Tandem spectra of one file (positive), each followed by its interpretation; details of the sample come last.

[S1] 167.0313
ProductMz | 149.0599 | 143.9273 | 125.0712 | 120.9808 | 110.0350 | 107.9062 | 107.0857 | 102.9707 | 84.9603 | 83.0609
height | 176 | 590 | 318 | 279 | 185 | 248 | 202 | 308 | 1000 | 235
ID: The ion is C6H8NaO4+. Another ion of the same compound would help confirm this. Much of the strong signal is not assigned to this ion. RT = 0.9 min

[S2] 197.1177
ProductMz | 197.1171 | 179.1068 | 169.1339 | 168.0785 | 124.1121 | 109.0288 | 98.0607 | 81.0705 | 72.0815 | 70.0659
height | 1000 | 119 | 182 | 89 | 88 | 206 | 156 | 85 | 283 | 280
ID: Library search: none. No formula scored well. Neutral losses: H2O to 179.1068. Fragments with one fitting formula: 124.1121 C8H14N+, 109.0288 C6H5O2+. RT = 0.9 min

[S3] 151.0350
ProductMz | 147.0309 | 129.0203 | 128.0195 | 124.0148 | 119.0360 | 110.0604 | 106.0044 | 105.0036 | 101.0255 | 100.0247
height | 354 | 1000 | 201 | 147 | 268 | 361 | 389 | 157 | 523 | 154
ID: Probably not a sample metabolite as such: magnesium adduct ion, MgC5H7N2O2+. A better scan would help confirm this. RT = 0.9 min

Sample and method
Instrument: Q Exactive
Run details: run type: blank
Data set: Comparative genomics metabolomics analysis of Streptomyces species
